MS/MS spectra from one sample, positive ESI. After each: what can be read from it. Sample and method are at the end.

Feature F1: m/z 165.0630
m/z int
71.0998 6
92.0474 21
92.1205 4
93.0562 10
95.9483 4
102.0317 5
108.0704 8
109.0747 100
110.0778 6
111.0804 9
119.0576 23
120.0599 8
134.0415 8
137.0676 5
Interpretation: Likely formula C8H8N2O2 ([M+H]+, ion C8H9N2O2+). This scan alone may not settle the call. (p = 0.82). RT = 1.3 min.
Ranked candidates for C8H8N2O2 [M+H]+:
  N-(2-formamidophenyl)formamide, O=CNc1ccccc1NC=O (0.25)
  Nc1ccccc1NC(=O)C=O (in silico) (0.06)
  none of these (0.69)

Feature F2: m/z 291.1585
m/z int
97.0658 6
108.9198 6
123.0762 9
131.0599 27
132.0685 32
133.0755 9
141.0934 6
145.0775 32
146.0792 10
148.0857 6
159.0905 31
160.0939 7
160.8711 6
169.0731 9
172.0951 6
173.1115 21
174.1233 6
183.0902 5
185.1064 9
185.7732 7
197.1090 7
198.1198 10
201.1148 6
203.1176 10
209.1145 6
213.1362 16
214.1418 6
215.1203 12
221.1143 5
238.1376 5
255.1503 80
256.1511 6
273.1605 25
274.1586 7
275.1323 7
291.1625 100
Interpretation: Best ion formula, uncertain: C18H19N4+. RT = 2.6 min

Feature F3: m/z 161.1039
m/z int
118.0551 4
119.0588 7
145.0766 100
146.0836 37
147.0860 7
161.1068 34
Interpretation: Likely formula C10H12N2 ([M+H]+, ion C10H13N2+). (p = 0.85). RT = 1.5 min

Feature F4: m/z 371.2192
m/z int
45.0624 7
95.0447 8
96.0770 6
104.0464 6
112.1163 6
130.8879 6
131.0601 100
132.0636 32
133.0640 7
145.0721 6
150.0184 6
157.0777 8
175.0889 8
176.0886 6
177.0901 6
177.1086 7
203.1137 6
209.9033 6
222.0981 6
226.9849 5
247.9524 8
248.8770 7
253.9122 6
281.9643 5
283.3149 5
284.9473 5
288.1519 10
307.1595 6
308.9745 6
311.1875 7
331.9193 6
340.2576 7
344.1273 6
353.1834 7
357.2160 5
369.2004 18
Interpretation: Best ion formula, uncertain: C22H28N4Na+. This ion alone may not settle the call. (p = 0.58). RT = 3.0 min

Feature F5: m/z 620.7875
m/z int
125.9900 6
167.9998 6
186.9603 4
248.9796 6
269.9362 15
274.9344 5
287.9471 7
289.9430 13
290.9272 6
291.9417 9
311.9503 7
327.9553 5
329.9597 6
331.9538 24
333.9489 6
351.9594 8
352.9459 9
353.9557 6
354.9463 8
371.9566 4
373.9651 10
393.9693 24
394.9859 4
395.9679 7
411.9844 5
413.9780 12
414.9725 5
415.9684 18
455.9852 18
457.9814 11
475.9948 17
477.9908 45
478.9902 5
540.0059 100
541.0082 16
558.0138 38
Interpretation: Likely inorganic or metal-containing ion. (p = 0.80). RT = 1.9 min

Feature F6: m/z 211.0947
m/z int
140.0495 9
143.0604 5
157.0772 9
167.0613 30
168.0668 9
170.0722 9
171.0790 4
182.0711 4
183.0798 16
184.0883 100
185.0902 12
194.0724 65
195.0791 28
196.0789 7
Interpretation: Likely formula C12H10N4 ([M+H]+, ion C12H11N4+). This scan alone may not settle the call. (p = 0.87). RT = 3.0 min.
Ranked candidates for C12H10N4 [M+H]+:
  2,3-Phenazinediamine, Nc1cc2nc3ccccc3nc2cc1N (0.39)
  phenazine-2,8-diamine, Nc1ccc2nc3ccc(N)cc3nc2c1 (0.04)
  phenazine-2,7-diamine, Nc1ccc2nc3cc(N)ccc3nc2c1 (0.04)
  phenazine-1,3-diamine, Nc1cc(N)c2nc3ccccc3nc2c1 (0.03)
  none of these (0.50)

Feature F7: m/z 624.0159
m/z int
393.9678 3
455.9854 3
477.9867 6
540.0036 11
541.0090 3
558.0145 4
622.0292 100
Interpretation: Likely inorganic or metal-containing ion. (p = 0.80). RT = 1.7 min

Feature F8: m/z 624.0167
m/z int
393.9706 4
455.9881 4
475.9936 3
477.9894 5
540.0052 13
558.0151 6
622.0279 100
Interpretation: Likely inorganic or metal-containing ion. This scan alone may not settle the call. (p = 0.74). RT = 2.2 min

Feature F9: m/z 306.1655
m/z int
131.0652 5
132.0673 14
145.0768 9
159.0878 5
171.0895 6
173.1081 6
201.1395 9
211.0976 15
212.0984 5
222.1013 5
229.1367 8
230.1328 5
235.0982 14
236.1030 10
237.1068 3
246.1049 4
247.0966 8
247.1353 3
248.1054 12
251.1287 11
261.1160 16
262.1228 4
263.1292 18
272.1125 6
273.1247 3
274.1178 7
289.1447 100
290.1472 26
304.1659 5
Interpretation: Formula candidates: C17H24NO4+ 0.17. RT = 2.8 min

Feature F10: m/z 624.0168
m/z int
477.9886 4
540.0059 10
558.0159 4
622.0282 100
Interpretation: Likely inorganic or metal-containing ion. This scan alone may not settle the call. (p = 0.68). RT = 2.5 min

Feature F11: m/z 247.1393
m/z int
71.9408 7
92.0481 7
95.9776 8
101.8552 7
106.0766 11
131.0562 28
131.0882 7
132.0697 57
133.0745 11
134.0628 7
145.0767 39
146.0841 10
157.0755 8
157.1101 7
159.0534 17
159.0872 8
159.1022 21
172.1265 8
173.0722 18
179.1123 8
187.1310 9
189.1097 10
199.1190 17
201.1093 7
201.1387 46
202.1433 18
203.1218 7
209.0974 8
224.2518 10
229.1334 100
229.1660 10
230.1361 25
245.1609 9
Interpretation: Best ion formula, uncertain: C14H19N2O2+. (p = 0.75). RT = 3.1 min

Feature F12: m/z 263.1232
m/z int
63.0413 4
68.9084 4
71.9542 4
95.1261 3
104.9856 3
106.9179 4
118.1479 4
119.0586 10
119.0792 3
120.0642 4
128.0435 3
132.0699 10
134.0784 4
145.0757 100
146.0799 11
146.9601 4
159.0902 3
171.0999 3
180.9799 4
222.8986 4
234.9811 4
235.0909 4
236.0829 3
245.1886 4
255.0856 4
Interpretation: Unknown. RT = 2.8 min

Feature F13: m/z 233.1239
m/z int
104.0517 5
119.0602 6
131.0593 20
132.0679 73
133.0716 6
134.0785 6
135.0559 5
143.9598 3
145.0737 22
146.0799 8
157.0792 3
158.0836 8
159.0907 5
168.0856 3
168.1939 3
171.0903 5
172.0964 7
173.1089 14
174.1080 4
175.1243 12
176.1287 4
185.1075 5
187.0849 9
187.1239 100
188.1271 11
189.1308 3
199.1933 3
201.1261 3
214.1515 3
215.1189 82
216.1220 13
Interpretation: Fragment formulas: 215.1189 C13H15N2O+, 187.1239 C12H15N2+, 187.0849 C11H11N2O+, 175.1243 C11H15N2+, 173.1089 C11H13N2+, 131.0593 C8H7N2+. [M+H]+ of C13H16N2O2; a weak lead is Pirmagrel, O=C(O)CCCCCc1cccc2cncn12 or something close to it. (p = 0.61). RT = 2.7 min.
Ranked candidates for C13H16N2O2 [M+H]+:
  Pirmagrel, O=C(O)CCCCCc1cccc2cncn12 (0.48)
  none of these (0.52)

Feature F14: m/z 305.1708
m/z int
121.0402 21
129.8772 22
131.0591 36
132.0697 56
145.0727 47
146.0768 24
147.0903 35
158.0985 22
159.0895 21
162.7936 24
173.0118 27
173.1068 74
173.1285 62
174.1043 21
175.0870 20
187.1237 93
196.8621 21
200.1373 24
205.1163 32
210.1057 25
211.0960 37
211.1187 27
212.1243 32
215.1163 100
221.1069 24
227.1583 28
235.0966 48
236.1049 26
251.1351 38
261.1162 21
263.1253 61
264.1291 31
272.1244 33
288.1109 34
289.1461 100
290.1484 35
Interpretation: Mass differences fit C3H6 to 263.1253, C5H8O4 to 173.1285. RT = 2.8 min

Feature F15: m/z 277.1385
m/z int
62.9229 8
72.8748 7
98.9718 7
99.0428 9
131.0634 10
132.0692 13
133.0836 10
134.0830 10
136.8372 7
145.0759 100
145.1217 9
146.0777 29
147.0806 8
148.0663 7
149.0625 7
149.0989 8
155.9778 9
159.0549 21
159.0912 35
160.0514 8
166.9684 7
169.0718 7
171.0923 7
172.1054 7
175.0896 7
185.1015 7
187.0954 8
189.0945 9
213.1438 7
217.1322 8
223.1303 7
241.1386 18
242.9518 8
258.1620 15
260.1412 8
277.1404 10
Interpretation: Formula candidates: C11H21N2O6+ 0.12. RT = 2.8 min

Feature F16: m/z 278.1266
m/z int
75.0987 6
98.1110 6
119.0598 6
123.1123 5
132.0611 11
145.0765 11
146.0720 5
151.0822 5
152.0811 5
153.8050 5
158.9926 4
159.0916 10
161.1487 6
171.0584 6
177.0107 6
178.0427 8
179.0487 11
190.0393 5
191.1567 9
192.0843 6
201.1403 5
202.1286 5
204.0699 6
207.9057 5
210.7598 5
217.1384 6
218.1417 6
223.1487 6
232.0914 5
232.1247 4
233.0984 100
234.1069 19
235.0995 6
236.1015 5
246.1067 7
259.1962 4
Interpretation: Best ion formula, uncertain: C15H17N3NaO+. This ion alone may not settle the call. Some main peaks are unassigned, so the spectrum may be mixed. RT = 3.1 min

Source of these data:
Acquired on: impact
Method: injection 20 uL
Extract: C18 solid-phase filter
Material: sea surface water
Dataset: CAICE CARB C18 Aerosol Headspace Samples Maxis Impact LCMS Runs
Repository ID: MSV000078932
